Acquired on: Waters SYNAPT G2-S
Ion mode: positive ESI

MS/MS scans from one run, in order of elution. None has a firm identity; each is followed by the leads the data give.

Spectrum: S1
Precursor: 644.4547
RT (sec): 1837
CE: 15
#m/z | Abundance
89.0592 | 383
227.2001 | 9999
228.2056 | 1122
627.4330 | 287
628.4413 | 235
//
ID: Tentative formulas, best first: C31H66NO12+, score 0.27. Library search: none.

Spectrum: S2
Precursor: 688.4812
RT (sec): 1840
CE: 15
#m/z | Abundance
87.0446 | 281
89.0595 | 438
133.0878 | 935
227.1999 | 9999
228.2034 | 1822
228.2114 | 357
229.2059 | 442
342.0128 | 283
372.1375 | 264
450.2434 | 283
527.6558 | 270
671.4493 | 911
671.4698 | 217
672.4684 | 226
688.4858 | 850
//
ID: Ion C33H70NO13+, likely [M+NH4]+ of C33H66O13; structure open. This scan alone may not settle the call. Estimated probability 0.92.
Chance of each structure for C33H66O13 [M+NH4]+: CCCCCCCCCCCC(=O)OCCOCCOCCOCCOCCOCC(O)COCCOCCOCCOCCO (in silico) (0.08) | CCCCCCCCCCCC(=O)OCCOCCOCCOCCOCCOCCOCCOCCOCCOCC(O)CO (in silico) (0.04) | none of these (0.88)

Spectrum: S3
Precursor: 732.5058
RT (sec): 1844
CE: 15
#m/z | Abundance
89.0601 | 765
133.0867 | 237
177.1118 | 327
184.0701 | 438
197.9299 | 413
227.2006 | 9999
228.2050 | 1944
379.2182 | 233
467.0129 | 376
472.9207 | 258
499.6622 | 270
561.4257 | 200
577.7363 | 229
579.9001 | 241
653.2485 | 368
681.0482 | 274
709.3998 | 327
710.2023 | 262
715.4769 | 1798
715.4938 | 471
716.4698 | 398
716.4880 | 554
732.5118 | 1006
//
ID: Precursor loses NH3 to 715.4769. Small ions: 89.0601 C4H9O2+. Tentative formulas, best first: C42H70NO9+, score 0.18. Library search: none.

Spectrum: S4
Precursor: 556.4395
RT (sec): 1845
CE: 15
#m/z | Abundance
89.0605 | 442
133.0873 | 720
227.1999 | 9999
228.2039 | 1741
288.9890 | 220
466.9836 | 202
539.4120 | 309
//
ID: Tentative formulas, best first: C34H58N3O3+, score 0.18. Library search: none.

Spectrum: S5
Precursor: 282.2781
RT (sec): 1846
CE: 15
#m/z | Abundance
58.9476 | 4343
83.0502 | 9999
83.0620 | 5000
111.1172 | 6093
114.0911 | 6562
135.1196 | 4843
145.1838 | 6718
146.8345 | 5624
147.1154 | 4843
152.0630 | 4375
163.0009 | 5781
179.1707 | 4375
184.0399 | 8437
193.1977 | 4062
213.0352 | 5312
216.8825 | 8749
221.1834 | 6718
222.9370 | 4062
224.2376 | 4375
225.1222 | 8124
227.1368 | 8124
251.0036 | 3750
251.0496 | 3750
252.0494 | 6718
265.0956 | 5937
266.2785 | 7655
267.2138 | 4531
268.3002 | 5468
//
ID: Small ions: 111.1172 C8H15+. No formula scored well. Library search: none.

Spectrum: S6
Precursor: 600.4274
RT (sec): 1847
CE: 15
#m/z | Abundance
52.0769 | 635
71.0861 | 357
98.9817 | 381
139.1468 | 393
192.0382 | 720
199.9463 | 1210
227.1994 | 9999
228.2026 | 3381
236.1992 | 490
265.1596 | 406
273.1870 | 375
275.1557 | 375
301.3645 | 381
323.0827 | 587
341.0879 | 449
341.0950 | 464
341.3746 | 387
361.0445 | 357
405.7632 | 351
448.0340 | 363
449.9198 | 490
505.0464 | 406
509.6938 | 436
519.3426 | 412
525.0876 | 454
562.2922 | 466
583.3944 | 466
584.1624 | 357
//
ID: Ion C29H62NO11+, likely [M+NH4]+ of C29H58O11; structure open. This scan alone may not settle the call. Estimated probability 0.90.
Chance of each structure for C29H58O11 [M+NH4]+: CCCCCCCCCCCC(=O)OCCOCCOCCOCCOCC(O)COCCOCCOCCO (in silico) (0.04) | CCCCCCCCCCCC(=O)OCCOCC(O)COCCOCCOCCOCCOCCOCCO (in silico) (0.04) | CCCCCCCCCCCC(=O)OCCOCCOCCOCCOCCOCCOCCOCC(O)CO (in silico) (0.03) | none of these (0.89)

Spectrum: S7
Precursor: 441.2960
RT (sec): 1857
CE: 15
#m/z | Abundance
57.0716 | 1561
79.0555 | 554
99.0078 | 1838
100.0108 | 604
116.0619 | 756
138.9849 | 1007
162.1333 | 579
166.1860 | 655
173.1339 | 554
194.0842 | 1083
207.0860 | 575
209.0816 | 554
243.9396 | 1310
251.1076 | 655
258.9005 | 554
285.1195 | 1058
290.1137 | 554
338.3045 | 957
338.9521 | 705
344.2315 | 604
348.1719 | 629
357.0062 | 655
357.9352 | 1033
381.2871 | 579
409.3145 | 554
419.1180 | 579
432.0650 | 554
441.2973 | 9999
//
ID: Small ions: 99.0078 C4H3O3+, 79.0555 C6H7+. No formula scored well. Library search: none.

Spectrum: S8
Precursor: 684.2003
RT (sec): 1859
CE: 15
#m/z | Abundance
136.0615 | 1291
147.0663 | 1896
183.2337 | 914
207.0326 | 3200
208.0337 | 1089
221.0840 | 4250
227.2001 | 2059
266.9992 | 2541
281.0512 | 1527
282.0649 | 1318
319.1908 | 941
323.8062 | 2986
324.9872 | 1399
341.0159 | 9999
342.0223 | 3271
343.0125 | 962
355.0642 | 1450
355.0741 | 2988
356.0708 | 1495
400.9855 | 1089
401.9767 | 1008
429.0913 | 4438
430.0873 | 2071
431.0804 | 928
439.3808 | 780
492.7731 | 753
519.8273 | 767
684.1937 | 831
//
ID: Likely siloxane background ion. Estimated probability 0.95.

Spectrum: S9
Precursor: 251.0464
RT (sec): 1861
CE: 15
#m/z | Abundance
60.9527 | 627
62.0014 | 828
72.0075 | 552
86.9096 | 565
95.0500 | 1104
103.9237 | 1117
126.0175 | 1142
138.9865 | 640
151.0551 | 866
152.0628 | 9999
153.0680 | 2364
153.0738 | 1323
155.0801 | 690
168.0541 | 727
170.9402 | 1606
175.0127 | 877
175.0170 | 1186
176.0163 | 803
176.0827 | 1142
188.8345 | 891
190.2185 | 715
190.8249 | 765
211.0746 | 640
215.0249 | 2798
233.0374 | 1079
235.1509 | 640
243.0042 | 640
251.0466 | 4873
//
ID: Precursor loses H2O to 233.0374, 2 H2O to 215.0249. Assigned ions: 233.0374 C12H10O3P+, 95.0500 C6H7O+. Tentative composition C12H12O4P+. Estimated probability 0.85.

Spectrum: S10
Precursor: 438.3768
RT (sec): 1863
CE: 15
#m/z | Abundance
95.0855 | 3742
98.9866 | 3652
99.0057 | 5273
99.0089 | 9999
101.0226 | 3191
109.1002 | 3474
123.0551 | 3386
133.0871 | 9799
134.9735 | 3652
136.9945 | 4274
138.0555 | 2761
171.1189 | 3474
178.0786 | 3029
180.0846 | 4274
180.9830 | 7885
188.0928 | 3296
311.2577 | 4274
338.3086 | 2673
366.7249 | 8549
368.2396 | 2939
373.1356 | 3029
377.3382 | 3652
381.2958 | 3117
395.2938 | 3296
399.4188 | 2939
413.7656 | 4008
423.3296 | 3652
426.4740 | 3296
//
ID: Small ions: 99.0089 C4H3O3+. No formula scored well. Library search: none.

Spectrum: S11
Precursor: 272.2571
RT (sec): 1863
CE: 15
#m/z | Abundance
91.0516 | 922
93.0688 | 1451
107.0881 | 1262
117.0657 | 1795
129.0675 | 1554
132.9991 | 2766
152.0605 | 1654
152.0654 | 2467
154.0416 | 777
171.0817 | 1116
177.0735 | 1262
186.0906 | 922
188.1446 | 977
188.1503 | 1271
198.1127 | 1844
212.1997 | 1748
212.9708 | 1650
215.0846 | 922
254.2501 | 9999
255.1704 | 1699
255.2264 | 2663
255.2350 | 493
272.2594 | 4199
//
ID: Assigned ions: 212.1997 C13H26NO+, 93.0688 C7H9+. Tentative composition C16H34NO2+. Much of the strong signal is not assigned to this ion.

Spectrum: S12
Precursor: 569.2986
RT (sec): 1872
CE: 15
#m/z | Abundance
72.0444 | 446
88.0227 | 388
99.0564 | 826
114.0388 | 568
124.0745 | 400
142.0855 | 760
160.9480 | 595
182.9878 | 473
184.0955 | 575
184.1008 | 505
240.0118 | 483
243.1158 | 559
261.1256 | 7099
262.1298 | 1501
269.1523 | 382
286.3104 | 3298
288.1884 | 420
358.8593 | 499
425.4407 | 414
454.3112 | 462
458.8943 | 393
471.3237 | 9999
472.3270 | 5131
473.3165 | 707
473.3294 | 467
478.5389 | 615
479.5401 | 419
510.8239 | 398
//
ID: Precursor loses H3PO4 to 471.3237. Fragments: 471.3237 C25H47N2O4S+, 286.3104 C18H40NO+, 184.0955 C9H14NO3+, 142.0855 C7H12NO2+, 99.0564 C4H7N2O+, 72.0444 C3H6NO+. [M+H]+ of C25H49N2O8PS; a weak lead is tetradecanoyl-4'-phosphopantetheine, CCCCCCCCCCCCCC(=O)SCCNC(=O)CCNC(=O)C(O)C(C)(C)COP(=O)(O)O or something close to it. Estimated probability 0.51.
Chance of each structure for C25H49N2O8PS [M+H]+: tetradecanoyl-4'-phosphopantetheine, CCCCCCCCCCCCCC(=O)SCCNC(=O)CCNC(=O)C(O)C(C)(C)COP(=O)(O)O (0.51) | none of these (0.49)

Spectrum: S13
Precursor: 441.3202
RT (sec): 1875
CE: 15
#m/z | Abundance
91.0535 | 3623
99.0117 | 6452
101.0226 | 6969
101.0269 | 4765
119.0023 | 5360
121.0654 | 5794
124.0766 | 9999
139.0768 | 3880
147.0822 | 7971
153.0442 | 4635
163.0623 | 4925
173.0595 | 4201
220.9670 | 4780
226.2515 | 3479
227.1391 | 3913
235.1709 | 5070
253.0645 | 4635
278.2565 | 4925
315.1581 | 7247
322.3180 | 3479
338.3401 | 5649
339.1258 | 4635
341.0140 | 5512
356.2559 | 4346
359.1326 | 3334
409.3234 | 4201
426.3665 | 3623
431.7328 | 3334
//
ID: Tentative composition C25H45O6+. This ion alone may not settle the call. Much of the strong signal is not assigned to this ion.

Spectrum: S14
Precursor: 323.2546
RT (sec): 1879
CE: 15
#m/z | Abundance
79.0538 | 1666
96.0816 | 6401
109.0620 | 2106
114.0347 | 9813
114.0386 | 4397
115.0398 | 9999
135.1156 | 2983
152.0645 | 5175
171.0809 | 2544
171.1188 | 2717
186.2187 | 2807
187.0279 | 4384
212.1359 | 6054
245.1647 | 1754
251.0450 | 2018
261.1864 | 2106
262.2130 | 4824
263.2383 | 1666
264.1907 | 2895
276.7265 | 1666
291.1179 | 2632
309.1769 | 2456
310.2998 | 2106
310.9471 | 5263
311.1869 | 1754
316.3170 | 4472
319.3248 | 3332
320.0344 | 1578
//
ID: Small ions: 96.0816 C6H10N+. No formula scored well. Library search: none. The spectrum may be mixed.

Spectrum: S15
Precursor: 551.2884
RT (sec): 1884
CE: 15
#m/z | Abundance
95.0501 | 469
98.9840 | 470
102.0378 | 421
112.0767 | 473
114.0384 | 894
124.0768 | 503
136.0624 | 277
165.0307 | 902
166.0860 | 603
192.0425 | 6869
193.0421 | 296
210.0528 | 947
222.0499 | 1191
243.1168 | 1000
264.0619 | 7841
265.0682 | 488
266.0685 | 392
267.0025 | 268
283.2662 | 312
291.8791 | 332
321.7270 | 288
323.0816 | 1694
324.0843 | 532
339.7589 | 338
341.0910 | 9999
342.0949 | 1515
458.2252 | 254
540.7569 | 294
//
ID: Small ions: 124.0768 C7H10NO+. Tentative formulas, best first: C33H40N2NaO4+, score 0.34. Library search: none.
